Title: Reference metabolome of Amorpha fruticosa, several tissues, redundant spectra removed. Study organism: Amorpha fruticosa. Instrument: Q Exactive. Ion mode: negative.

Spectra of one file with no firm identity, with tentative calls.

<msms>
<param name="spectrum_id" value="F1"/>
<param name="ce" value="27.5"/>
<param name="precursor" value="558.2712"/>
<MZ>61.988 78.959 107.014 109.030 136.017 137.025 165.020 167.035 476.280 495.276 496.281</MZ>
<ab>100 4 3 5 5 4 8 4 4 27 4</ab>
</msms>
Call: Candidate ion formulas, none certain: C30H40NO9-, score 0.90. Assuming C30H40NO9-: main product ions: 165.020 C8H5O4-, 109.030 C6H5O2-.

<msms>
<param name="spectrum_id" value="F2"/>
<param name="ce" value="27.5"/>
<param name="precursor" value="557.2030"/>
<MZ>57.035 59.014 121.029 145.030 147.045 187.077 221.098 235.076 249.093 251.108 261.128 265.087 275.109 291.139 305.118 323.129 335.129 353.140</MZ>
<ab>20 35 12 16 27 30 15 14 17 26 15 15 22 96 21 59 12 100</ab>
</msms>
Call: Tentative composition C29H33O11-. (p = 0.79).
Peak assignments: 353.140 C21H21O5-; 335.129 C21H19O4-; 323.129 C20H19O4-; 305.118 C20H17O3-; 291.139 C20H19O2-; 275.109 C19H15O2-; 265.087 C17H13O3-; 251.108 C17H15O2-; 249.093 C17H13O2-; 235.076 C16H11O2-; 221.098 C16H13O-; 187.077 C12H11O2-; 147.045 C9H7O2-; 145.030 C9H5O2-; 121.029 C7H5O2-; 59.014 C2H3O2-; 57.035 C3H5O-

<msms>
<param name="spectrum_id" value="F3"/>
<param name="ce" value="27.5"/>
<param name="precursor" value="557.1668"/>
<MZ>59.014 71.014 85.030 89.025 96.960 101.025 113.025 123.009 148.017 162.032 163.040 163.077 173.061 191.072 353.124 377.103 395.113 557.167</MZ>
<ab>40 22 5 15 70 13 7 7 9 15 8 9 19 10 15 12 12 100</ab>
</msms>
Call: Neutral losses: C6H10O5 to 395.113, C6H12O6 to 377.103. By mass alone: 113.025 C5H5O3-, 101.025 C4H5O3-, 89.025 C3H5O3-, 85.030 C4H5O2-, 71.014 C3H3O2-, 59.014 C2H3O2-.

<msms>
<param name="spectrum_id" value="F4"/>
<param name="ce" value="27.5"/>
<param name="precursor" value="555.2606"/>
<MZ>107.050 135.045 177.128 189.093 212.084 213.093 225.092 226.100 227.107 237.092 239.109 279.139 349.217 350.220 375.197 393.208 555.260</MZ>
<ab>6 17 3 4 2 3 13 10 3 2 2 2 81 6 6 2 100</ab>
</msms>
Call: Likely formula C31H40O9 ([M-H]-, ion C31H39O9-). (p = 0.85).
Peak assignments: 555.260 C31H39O9- precursor; 375.197 C25H27O3-; 349.217 C24H29O2-; 226.100 C15H14O2-•; 225.092 C15H13O2-; 189.093 C12H13O2-; 135.045 C8H7O2-; 107.050 C7H7O-

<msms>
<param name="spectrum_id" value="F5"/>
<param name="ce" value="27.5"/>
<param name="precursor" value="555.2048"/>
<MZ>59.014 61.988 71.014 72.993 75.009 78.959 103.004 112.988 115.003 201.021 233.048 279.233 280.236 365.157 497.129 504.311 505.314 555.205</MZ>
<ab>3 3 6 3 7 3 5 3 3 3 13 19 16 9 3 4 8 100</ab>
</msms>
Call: By mass alone: 115.003 C4H3O4-, 103.004 C3H3O4-, 75.009 C2H3O3-, 72.993 C2HO3-, 71.014 C3H3O2-, 59.014 C2H3O2-.

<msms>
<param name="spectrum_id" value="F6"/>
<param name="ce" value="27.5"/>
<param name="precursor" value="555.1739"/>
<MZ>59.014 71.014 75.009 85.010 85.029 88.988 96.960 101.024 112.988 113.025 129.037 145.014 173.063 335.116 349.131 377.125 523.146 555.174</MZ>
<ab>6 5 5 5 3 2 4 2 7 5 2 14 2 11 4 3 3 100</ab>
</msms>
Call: By mass alone: 145.014 C5H5O5-, 113.025 C5H5O3-, 101.024 C4H5O3-, 85.029 C4H5O2-, 75.009 C2H3O3-, 71.014 C3H3O2-, 59.014 C2H3O2-. Candidate ion formulas, none certain: C26H27N4O10-, score 0.21.

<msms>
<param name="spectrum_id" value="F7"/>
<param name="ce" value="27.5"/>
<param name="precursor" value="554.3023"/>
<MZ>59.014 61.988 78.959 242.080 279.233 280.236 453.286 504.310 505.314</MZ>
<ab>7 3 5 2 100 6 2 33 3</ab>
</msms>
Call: Likely the lipid LPC 18:2 (C26H50NO7P, [M+Cl]-). (p = 0.70).
Peak assignments: 279.233 C18H31O2-; 59.014 C2H3O2-

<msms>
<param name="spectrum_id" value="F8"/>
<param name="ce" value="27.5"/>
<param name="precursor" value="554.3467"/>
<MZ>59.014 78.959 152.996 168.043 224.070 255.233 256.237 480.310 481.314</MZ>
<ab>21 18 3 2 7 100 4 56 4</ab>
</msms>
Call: Likely the lipid LPC 16:0 (C24H50NO7P, [M+CH3COO]-). (p = 0.76).
Peak assignments: 480.310 C23H47NO7P- (loss of C3H6O2); 255.233 C16H31O2-; 224.070 C7H15NO5P-; 78.959 O3P-; 59.014 C2H3O2-

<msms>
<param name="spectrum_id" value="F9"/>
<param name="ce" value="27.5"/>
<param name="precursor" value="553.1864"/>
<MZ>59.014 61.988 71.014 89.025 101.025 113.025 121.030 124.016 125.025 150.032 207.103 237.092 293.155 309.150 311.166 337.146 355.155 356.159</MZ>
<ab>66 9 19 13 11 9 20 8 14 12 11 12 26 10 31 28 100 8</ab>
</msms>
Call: Candidate ion formulas, none certain: C25H33N2O10S-, score 0.58. The first would be C25H34N2O10S as [M-H]-. Assuming C25H33N2O10S-: main product ions: 337.146 C21H21O4-, 207.103 C12H15O3-, 125.025 C6H5O3-, 121.030 C7H5O2-, 113.025 C5H5O3-, 101.025 C4H5O3-, 89.025 C3H5O3-, 71.014 C3H3O2-, 59.014 C2H3O2-.

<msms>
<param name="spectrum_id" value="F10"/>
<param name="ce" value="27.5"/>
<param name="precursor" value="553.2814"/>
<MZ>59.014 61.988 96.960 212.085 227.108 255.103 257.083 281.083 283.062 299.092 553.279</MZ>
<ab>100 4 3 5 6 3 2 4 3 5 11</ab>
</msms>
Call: By mass alone: 59.014 C2H3O2-.

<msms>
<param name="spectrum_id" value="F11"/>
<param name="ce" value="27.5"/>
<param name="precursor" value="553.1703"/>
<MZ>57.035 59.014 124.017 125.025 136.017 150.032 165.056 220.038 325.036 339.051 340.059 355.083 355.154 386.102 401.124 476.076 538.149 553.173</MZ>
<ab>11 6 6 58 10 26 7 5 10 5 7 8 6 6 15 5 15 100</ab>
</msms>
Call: By mass alone: 125.025 C6H5O3-, 59.014 C2H3O2-, 57.035 C3H5O-. Candidate ion formulas, none certain: C29H29O11-, score 0.21.

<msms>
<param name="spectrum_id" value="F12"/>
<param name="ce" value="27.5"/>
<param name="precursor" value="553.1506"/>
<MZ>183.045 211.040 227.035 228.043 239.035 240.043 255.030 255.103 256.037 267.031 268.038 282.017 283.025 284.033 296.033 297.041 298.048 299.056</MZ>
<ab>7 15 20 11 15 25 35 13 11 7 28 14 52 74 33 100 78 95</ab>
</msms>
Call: Tentative composition C32H25O9-. (p = 0.80).
Peak assignments: 299.056 C16H11O6-; 298.048 C16H10O6-•; 297.041 C16H9O6-; 284.033 C15H8O6-•; 268.038 C15H8O5-•; 256.037 C14H8O5-•; 255.103 C16H15O3-; 240.043 C14H8O4-•; 228.043 C13H8O4-•; 227.035 C13H7O4-; 211.040 C13H7O3-; 183.045 C12H7O2-

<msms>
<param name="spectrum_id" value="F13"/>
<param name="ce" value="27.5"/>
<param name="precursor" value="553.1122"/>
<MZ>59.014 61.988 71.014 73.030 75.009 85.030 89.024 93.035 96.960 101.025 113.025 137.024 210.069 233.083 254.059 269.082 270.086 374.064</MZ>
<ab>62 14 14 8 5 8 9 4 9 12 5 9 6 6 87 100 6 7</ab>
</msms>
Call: Tentative composition C25H26ClO12-. (p = 0.53).
Peak assignments: 269.082 C16H13O4-; 254.059 C15H10O4-•; 233.083 C13H13O4-; 137.024 C7H5O3-; 113.025 C5H5O3-; 101.025 C4H5O3-; 93.035 C6H5O-; 89.024 C3H5O3-; 85.030 C4H5O2-; 75.009 C2H3O3-; 73.030 C3H5O2-; 71.014 C3H3O2-; 59.014 C2H3O2-

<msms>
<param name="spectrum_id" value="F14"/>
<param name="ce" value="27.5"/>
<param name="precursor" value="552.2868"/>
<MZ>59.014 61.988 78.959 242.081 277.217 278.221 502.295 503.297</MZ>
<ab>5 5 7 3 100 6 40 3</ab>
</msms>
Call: A weak lead: LPC 18:3, C26H48NO7P, [M+Cl]-. (p = 0.60).
Peak assignments: 277.217 C18H29O2-; 59.014 C2H3O2-

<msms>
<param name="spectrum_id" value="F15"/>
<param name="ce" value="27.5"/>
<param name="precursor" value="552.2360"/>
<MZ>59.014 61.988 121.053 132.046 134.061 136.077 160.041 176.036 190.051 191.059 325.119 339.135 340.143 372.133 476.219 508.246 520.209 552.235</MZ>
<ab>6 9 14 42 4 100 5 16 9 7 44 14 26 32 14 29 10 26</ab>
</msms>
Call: Neutral losses: CH4O to 520.209, CO2 to 508.246. By mass alone: 136.077 C8H10NO-, 59.014 C2H3O2-. Candidate ion formulas, none certain: C29H34N3O8-, score 0.17.

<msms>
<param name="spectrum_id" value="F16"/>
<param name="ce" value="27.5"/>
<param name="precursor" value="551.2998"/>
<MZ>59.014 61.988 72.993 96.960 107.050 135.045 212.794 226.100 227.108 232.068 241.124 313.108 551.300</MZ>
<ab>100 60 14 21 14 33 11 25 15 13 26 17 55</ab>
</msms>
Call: By mass alone: 72.993 C2HO3-, 59.014 C2H3O2-.

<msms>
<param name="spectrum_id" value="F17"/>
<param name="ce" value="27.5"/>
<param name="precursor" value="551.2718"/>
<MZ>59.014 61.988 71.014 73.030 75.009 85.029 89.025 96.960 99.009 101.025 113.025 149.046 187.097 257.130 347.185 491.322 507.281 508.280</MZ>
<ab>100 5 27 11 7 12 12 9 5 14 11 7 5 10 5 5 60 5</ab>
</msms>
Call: Likely formula C25H44O13 ([M-H]-, ion C25H43O13-). (p = 0.84).
Peak assignments: 507.281 C24H43O11- (loss of CO2); 187.097 C9H15O4-; 149.046 C5H9O5-; 113.025 C5H5O3-; 101.025 C4H5O3-; 99.009 C4H3O3-; 89.025 C3H5O3-; 85.029 C4H5O2-; 75.009 C2H3O3-; 73.030 C3H5O2-; 71.014 C3H3O2-; 59.014 C2H3O2-

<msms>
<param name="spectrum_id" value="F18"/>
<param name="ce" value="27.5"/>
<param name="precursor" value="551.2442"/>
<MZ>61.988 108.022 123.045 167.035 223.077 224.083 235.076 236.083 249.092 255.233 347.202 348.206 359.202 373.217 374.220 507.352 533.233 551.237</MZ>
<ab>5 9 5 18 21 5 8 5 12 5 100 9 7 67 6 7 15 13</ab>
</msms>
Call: Likely formula C35H36O6 ([M-H]-, ion C35H35O6-). (p = 0.77).
Peak assignments: 533.233 C35H33O5- (loss of H2O); 373.217 C26H29O2-; 359.202 C25H27O2-; 347.202 C24H27O2-; 249.092 C17H13O2-; 235.076 C16H11O2-; 223.077 C15H11O2-; 167.035 C8H7O4-; 123.045 C7H7O2-

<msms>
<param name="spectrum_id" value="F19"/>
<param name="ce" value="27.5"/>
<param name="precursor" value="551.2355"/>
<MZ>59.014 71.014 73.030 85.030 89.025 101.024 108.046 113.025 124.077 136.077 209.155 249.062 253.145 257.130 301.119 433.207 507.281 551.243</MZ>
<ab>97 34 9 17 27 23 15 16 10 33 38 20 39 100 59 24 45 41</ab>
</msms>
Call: By mass alone: 136.077 C8H10NO-, 124.077 C7H10NO-, 113.025 C5H5O3-, 108.046 C6H6NO-, 101.024 C4H5O3-, 89.025 C3H5O3-, 85.030 C4H5O2-, 73.030 C3H5O2-, 71.014 C3H3O2-, 59.014 C2H3O2-.

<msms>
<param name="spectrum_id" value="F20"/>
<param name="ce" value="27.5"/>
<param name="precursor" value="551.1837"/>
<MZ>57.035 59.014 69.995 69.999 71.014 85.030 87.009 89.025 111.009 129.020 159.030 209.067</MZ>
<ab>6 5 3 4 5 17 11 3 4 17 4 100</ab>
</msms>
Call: By mass alone: 129.020 C5H5O4-, 87.009 C3H3O3-, 85.030 C4H5O2-, 59.014 C2H3O2-, 57.035 C3H5O-. Candidate ion formulas, none certain: C32H27N2O7-, score 0.11.

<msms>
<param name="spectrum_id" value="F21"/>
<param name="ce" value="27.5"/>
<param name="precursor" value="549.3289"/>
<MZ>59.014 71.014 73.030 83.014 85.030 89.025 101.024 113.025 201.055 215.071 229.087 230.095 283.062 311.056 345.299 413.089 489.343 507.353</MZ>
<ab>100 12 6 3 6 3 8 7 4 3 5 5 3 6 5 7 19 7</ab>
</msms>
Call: Likely formula C27H50O11 ([M-H]-, ion C27H49O11-). (p = 0.88).
Peak assignments: 229.087 C14H13O3-; 113.025 C5H5O3-; 101.024 C4H5O3-; 85.030 C4H5O2-; 73.030 C3H5O2-; 71.014 C3H3O2-; 59.014 C2H3O2-

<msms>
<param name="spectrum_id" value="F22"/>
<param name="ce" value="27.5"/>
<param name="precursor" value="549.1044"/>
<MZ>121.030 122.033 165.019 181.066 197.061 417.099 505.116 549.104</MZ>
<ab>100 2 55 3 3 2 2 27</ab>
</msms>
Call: Tentatively O=C(O)c1ccc(C(=O)OCCOC(=O)c2ccc(C(=O)OCCOC(=O)c3ccc(C(=O)O)cc3)cc2)cc1 or a related isomer (C28H22O12, [M-H]-). (p = 0.50).
Peak assignments: 549.104 C28H21O12- precursor; 165.019 C8H5O4-; 121.030 C7H5O2-
Ranked candidates for C28H22O12 [M-H]-: O=C(O)c1ccc(C(=O)OCCOC(=O)c2ccc(C(=O)OCCOC(=O)c3ccc(C(=O)O)cc3)cc2)cc1, p=0.38; not listed, p=0.62

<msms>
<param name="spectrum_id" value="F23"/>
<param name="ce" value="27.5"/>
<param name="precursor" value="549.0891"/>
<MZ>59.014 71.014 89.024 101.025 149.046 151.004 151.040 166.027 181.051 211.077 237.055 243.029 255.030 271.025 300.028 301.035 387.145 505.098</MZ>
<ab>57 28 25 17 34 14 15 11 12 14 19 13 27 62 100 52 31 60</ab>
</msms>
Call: Tentatively Quercetin 3-O-malonylglucoside, O=C(O)CC(=O)OCC1OC(Oc2c(-c3ccc(O)c(O)c3)oc3cc(O)cc(O)c3c2=O)C(O)C(O)C1O or a related isomer (C24H22O15, [M-H]-). Likely class: Flavonoids. (p = 0.63).
Peak assignments: 505.098 C23H21O13- (loss of CO2); 301.035 C15H9O7-; 300.028 C15H8O7-•; 243.029 C13H7O5-; 237.055 C15H9O3-; 211.077 C14H11O2-; 181.051 C9H9O4-; 166.027 C8H6O4-•; 151.040 C8H7O3-; 149.046 C5H9O5-; 101.025 C4H5O3-; 89.024 C3H5O3-; 71.014 C3H3O2-; 59.014 C2H3O2-
Ranked candidates for C24H22O15 [M-H]-: Quercetin 3-O-malonylglucoside, O=C(O)CC(=O)OCC1OC(Oc2c(-c3ccc(O)c(O)c3)oc3cc(O)cc(O)c3c2=O)C(O)C(O)C1O, p=0.63; O=C(O)CC(=O)OC1C(O)C(CO)OC(Oc2c(-c3ccc(O)c(O)c3)oc3cc(O)cc(O)c3c2=O)C1O, p=0.10; O=C(O)CC(=O)OC1C(Oc2c(-c3ccc(O)c(O)c3)oc3cc(O)cc(O)c3c2=O)OC(CO)C(O)C1O, p=0.05; not listed, p=0.22

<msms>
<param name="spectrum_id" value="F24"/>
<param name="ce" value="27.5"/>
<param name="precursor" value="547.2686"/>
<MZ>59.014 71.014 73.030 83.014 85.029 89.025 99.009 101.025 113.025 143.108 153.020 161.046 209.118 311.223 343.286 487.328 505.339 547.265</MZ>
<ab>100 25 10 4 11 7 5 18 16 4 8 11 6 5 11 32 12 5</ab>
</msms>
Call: By mass alone: 161.046 C6H9O5-, 113.025 C5H5O3-, 101.025 C4H5O3-, 89.025 C3H5O3-, 85.029 C4H5O2-, 73.030 C3H5O2-, 71.014 C3H3O2-, 59.014 C2H3O2-.

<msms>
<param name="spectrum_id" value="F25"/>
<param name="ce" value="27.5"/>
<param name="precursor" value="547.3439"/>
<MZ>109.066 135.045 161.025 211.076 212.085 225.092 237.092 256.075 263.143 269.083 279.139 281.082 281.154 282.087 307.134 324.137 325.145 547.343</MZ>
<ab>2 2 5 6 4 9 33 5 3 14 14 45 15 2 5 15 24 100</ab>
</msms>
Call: Candidate ion formulas, none certain: C35H47O5-, score 0.83; C27H51N2O7S-, score 0.10. The first would be C35H48O5 as [M-H]-. Assuming C35H47O5-: assigned ions: 325.145 C20H21O4-, 307.134 C20H19O3-, 281.154 C19H21O2-, 281.082 C17H13O4-, 279.139 C19H19O2-, 269.083 C16H13O4-, 237.092 C16H13O2-, 225.092 C15H13O2-, 211.076 C14H11O2-, 161.025 C9H5O3-, 135.045 C8H7O2-, 109.066 C7H9O-.
